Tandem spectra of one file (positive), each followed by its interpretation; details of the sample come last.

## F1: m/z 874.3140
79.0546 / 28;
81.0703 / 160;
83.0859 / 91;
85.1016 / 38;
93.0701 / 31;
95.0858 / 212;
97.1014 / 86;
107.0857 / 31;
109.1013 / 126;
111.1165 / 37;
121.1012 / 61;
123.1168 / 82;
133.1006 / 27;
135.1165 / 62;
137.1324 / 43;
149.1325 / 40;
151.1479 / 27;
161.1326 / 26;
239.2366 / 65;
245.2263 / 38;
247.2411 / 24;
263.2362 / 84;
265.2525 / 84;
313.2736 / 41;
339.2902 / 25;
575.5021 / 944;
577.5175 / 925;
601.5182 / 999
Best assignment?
Fragments with one fitting formula: 135.1165 C10H15+, 123.1168 C9H15+, 121.1012 C9H13+, 109.1013 C8H13+, 97.1014 C7H13+, 95.0858 C7H11+, 83.0859 C6H11+, 81.0703 C6H9+. No confident formula. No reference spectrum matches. The spectrum may be mixed. Retention time: 994 s. Collision energy 25.

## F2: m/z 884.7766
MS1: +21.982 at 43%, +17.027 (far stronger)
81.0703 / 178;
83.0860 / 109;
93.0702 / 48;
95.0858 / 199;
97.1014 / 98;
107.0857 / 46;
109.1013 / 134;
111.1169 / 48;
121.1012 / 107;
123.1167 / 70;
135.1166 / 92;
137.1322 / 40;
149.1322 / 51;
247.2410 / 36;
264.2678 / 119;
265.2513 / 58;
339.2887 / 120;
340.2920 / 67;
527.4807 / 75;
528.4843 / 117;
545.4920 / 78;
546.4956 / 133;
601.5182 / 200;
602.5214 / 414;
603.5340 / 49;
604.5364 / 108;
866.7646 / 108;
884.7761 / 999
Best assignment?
Best ion formula, uncertain: C55H104NaO6+. Likely class: Glycerolipids. What was isolated is the M+1 isotope of that ion. Retention time: 994 s. Collision energy 25.

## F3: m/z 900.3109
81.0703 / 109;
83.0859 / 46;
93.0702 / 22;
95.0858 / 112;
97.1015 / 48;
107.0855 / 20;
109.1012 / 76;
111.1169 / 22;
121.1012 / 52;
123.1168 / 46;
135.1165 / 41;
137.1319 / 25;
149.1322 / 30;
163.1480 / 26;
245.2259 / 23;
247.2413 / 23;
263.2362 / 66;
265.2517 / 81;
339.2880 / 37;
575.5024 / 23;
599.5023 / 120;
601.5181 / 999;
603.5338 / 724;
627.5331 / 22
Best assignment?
Fragments with one fitting formula: 121.1012 C9H13+, 109.1012 C8H13+, 95.0858 C7H11+, 81.0703 C6H9+. No confident formula. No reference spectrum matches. The spectrum may be mixed. Retention time: 996 s. Collision energy 25.

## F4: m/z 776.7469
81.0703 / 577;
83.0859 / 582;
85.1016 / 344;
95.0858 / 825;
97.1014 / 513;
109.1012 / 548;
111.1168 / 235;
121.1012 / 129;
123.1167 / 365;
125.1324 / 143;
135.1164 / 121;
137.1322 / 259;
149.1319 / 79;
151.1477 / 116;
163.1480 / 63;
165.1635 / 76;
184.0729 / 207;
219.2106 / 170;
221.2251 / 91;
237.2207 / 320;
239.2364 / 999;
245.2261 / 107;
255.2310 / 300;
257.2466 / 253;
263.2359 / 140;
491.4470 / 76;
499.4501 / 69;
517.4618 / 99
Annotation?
Likely formula C50H94O4 ([M+NH4]+, ion C50H98NO4+). Retention time: 997 s. Collision energy 25.
Peaks: 491.4470 C32H59O3+ | 245.2261 C18H29+ | 239.2364 C16H31O+ | 237.2207 C16H29O+ | 219.2106 C16H27+ | 184.0729 C9H12O4+• | 165.1635 C12H21+ | 163.1480 C12H19+ | 151.1477 C11H19+ | 149.1319 C11H17+ | 137.1322 C10H17+ | 135.1164 C10H15+ | 125.1324 C9H17+ | 123.1167 C9H15+ | 121.1012 C9H13+ | 111.1168 C8H15+ | 109.1012 C8H13+ | 97.1014 C7H13+ | 95.0858 C7H11+ | 85.1016 C6H13+ | 83.0859 C6H11+ | 81.0703 C6H9+

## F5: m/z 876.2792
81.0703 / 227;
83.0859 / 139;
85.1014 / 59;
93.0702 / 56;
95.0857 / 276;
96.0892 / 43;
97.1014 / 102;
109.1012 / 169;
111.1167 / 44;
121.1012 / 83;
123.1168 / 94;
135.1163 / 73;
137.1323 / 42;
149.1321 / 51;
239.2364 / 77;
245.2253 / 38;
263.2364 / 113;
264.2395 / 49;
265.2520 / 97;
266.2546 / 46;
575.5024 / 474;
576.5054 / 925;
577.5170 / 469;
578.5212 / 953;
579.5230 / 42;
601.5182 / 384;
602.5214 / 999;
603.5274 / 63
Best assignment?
Fragments with one fitting formula: 149.1321 C11H17+, 135.1163 C10H15+, 123.1168 C9H15+, 121.1012 C9H13+, 109.1012 C8H13+, 97.1014 C7H13+, 95.0857 C7H11+, 93.0702 C7H9+, 85.1014 C6H13+, 83.0859 C6H11+, 81.0703 C6H9+. No confident formula. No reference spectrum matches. Retention time: 997 s. Collision energy 25.

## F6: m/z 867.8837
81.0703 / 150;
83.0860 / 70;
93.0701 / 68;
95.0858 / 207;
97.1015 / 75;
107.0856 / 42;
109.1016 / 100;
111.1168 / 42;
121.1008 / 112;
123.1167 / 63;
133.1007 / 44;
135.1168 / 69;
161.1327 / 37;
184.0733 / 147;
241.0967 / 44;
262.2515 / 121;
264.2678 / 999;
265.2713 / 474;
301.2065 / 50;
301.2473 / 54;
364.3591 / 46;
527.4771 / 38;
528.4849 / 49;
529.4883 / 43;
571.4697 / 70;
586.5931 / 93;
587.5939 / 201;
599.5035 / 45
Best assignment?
Fragments with one fitting formula: 135.1168 C10H15+, 123.1167 C9H15+, 121.1008 C9H13+, 109.1016 C8H13+, 97.1015 C7H13+, 95.0858 C7H11+, 93.0701 C7H9+, 83.0860 C6H11+, 81.0703 C6H9+. No confident formula. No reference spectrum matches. Retention time: 997 s. Collision energy 25.

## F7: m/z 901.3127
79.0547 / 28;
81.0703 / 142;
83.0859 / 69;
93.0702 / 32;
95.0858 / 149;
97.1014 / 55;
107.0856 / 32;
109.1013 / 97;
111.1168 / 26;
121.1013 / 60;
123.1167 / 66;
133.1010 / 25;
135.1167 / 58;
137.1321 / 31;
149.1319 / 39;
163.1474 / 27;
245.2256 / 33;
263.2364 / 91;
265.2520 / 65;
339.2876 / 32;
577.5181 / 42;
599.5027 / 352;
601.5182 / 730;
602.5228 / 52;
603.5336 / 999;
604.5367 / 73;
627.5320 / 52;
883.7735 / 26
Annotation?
Fragments with one fitting formula: 135.1167 C10H15+, 123.1167 C9H15+, 121.1013 C9H13+, 109.1013 C8H13+, 97.1014 C7H13+, 95.0858 C7H11+, 83.0859 C6H11+, 81.0703 C6H9+. No confident formula. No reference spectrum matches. Retention time: 998 s. Collision energy 25.

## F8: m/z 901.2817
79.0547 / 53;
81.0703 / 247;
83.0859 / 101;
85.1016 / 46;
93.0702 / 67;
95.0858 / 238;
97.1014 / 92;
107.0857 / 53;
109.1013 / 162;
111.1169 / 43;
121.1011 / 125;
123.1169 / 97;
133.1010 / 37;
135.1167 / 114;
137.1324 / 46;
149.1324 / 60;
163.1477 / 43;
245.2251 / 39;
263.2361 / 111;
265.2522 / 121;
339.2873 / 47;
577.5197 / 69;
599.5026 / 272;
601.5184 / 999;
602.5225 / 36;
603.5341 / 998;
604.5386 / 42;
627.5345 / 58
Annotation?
Fragments with one fitting formula: 149.1324 C11H17+, 135.1167 C10H15+, 123.1169 C9H15+, 121.1011 C9H13+, 109.1013 C8H13+, 107.0857 C8H11+, 97.1014 C7H13+, 95.0858 C7H11+, 93.0702 C7H9+, 83.0859 C6H11+, 81.0703 C6H9+, 79.0547 C6H7+. No confident formula. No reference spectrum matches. The spectrum may be mixed. Retention time: 999 s. Collision energy 25.

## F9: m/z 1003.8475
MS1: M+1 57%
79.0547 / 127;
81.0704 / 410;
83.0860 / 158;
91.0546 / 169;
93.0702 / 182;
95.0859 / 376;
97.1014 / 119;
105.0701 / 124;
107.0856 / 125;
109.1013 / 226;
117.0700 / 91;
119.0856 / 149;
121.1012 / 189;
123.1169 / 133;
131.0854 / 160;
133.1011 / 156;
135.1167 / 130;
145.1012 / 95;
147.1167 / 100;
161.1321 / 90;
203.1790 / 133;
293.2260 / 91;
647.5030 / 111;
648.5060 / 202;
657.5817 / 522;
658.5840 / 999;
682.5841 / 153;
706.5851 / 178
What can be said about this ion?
Ion formula C65H112NO6+; adduct and structure open. Likely class: Glycerolipids. What was isolated is the M+1 isotope of that ion. Retention time: 1000 s. Collision energy 25.

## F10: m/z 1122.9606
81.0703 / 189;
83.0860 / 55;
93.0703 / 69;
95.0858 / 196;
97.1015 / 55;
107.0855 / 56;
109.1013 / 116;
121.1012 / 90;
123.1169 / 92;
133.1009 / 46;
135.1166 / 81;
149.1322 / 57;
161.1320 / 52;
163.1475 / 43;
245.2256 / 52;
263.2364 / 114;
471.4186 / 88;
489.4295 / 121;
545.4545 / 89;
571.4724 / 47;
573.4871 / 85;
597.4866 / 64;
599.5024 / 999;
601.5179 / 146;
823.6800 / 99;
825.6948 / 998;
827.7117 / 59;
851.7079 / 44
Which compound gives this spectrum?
Fragments with one fitting formula: 149.1322 C11H17+, 135.1166 C10H15+, 123.1169 C9H15+, 121.1012 C9H13+, 109.1013 C8H13+, 107.0855 C8H11+, 97.1015 C7H13+, 95.0858 C7H11+, 93.0703 C7H9+, 83.0860 C6H11+, 81.0703 C6H9+. No confident formula. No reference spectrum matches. Retention time: 1004 s. Collision energy 25.

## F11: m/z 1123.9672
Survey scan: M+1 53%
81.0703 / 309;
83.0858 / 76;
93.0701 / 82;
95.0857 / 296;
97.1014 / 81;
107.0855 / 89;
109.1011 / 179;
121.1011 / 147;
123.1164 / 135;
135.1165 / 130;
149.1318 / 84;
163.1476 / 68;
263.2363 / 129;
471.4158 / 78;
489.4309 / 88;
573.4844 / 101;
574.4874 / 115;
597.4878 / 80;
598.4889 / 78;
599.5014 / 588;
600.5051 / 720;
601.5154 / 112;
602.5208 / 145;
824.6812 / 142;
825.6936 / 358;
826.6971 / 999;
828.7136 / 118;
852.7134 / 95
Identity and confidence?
Fragments with one fitting formula: 135.1165 C10H15+, 123.1164 C9H15+, 121.1011 C9H13+, 109.1011 C8H13+, 107.0855 C8H11+, 97.1014 C7H13+, 95.0857 C7H11+, 93.0701 C7H9+, 83.0858 C6H11+, 81.0703 C6H9+. No confident formula. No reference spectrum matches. Retention time: 1005 s. Collision energy 25.

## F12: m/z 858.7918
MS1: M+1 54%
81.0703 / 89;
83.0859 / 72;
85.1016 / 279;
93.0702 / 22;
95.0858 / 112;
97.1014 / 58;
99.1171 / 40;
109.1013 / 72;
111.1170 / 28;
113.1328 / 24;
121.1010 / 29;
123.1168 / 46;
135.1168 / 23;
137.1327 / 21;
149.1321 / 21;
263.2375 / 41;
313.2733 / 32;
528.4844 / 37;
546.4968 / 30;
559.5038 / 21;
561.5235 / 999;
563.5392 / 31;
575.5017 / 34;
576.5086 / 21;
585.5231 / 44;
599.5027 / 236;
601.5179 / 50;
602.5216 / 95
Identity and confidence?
Best ion formula, uncertain: C55H104NO5+. Retention time: 1006 s. Collision energy 25.
Peaks: 601.5179 C39H69O4+ | 585.5231 C39H69O3+ | 561.5235 C37H69O3+ | 263.2375 C18H31O+ | 123.1168 C9H15+ | 109.1013 C8H13+ | 97.1014 C7H13+ | 95.0858 C7H11+ | 85.1016 C6H13+ | 83.0859 C6H11+ | 81.0703 C6H9+

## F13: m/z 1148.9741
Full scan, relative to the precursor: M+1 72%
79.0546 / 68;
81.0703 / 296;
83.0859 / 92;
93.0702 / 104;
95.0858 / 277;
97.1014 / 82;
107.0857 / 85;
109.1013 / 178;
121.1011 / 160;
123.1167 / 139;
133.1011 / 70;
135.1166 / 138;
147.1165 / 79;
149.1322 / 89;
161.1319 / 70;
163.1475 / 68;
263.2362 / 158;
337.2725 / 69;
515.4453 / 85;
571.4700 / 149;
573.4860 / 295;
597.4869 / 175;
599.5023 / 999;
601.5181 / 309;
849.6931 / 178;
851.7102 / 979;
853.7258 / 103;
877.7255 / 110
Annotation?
Fragments with one fitting formula: 149.1322 C11H17+, 147.1165 C11H15+, 135.1166 C10H15+, 133.1011 C10H13+, 123.1167 C9H15+, 121.1011 C9H13+, 109.1013 C8H13+, 107.0857 C8H11+, 97.1014 C7H13+, 95.0858 C7H11+, 93.0702 C7H9+, 83.0859 C6H11+, 81.0703 C6H9+, 79.0546 C6H7+. No confident formula. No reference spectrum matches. Retention time: 1008 s. Collision energy 25.

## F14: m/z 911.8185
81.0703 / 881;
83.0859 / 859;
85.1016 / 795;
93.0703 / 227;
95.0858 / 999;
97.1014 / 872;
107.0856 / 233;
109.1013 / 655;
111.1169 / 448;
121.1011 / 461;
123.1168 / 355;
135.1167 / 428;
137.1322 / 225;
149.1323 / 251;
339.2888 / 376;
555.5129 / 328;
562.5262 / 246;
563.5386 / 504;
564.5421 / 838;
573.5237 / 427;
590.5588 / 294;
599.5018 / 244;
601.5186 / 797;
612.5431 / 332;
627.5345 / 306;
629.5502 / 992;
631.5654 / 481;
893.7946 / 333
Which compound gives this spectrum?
Best ion formula, uncertain: C59H108NO5+. Retention time: 1014 s. Collision energy 25.

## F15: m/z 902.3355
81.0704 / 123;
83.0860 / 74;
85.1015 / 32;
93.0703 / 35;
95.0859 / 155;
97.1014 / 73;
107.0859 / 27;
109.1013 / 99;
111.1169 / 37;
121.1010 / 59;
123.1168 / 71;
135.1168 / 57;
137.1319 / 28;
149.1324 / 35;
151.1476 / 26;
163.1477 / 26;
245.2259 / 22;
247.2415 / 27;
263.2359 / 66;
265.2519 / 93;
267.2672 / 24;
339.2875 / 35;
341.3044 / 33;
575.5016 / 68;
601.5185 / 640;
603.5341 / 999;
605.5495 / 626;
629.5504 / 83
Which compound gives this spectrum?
Fragments with one fitting formula: 135.1168 C10H15+, 123.1168 C9H15+, 121.1010 C9H13+, 109.1013 C8H13+, 97.1014 C7H13+, 95.0859 C7H11+, 83.0860 C6H11+, 81.0704 C6H9+. No confident formula. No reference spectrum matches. The spectrum may be mixed. Retention time: 1015 s. Collision energy 25.

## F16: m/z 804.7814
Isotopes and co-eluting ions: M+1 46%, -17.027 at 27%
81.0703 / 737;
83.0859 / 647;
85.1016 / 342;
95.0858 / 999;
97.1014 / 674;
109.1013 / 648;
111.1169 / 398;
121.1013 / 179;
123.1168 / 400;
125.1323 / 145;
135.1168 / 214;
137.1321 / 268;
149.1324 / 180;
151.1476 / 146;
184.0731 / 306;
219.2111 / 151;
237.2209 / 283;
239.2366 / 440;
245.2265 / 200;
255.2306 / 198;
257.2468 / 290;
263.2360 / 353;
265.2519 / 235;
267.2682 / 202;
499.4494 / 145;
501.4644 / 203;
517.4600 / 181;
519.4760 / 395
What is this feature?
Fragments with one fitting formula: 149.1324 C11H17+, 137.1321 C10H17+, 135.1168 C10H15+, 125.1323 C9H17+, 123.1168 C9H15+, 121.1013 C9H13+, 111.1169 C8H15+, 109.1013 C8H13+, 97.1014 C7H13+, 95.0858 C7H11+, 85.1016 C6H13+, 83.0859 C6H11+, 81.0703 C6H9+. No confident formula. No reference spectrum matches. Retention time: 1016 s. Collision energy 25.

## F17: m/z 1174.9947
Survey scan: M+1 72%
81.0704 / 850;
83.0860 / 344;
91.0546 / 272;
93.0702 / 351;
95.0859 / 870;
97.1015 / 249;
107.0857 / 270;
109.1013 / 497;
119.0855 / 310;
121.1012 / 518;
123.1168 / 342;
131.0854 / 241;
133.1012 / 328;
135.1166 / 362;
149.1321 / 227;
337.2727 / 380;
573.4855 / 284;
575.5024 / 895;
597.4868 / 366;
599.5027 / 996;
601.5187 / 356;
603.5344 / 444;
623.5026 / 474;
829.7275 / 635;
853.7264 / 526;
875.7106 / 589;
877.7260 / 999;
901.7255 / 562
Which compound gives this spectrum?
Fragments with one fitting formula: 149.1321 C11H17+, 135.1166 C10H15+, 133.1012 C10H13+, 131.0854 C10H11+, 123.1168 C9H15+, 121.1012 C9H13+, 119.0855 C9H11+, 109.1013 C8H13+, 107.0857 C8H11+, 97.1015 C7H13+, 95.0859 C7H11+, 93.0702 C7H9+, 91.0546 C7H7+, 83.0860 C6H11+, 81.0704 C6H9+. No confident formula. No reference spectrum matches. Retention time: 1018 s. Collision energy 25.

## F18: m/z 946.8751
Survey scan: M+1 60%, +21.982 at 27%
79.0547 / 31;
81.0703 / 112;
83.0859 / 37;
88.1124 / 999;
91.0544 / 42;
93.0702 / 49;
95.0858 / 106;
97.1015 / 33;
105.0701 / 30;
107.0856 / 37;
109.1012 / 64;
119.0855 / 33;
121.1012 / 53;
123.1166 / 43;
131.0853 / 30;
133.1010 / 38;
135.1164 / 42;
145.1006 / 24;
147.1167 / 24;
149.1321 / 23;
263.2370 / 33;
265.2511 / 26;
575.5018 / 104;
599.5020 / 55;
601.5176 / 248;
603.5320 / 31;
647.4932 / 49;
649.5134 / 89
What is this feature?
Best ion formula, uncertain: C60H116NO6+. This scan alone may not settle the call. Retention time: 1021 s. Collision energy 25.
Peaks: 575.5018 C37H67O4+ | 135.1164 C10H15+ | 123.1166 C9H15+ | 121.1012 C9H13+ | 109.1012 C8H13+ | 95.0858 C7H11+ | 93.0702 C7H9+ | 91.0544 C7H7+ | 81.0703 C6H9+

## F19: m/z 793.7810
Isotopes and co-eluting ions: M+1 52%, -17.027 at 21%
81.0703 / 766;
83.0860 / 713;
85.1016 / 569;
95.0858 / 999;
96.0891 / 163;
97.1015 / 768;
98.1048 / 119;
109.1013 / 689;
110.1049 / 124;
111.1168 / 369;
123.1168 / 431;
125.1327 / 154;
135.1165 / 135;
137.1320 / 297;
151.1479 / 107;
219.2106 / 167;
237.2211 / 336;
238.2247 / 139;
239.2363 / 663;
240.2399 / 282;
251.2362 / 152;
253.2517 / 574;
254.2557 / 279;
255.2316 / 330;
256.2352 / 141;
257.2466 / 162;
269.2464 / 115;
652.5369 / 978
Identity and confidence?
Fragments with one fitting formula: 151.1479 C11H19+, 137.1320 C10H17+, 135.1165 C10H15+, 125.1327 C9H17+, 123.1168 C9H15+, 111.1168 C8H15+, 109.1013 C8H13+, 97.1015 C7H13+, 95.0858 C7H11+, 85.1016 C6H13+, 83.0860 C6H11+, 81.0703 C6H9+. No confident formula. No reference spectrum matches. Retention time: 1022 s. Collision energy 25.

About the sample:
Sample origin: Mus musculus
Instrument: Thermo Q Exactive Plus Orbitrap
Material: liver
Treatment: 24 h fasting, no NAC
Genotype: wild type
Method: positive mode, reversed phase C18
Run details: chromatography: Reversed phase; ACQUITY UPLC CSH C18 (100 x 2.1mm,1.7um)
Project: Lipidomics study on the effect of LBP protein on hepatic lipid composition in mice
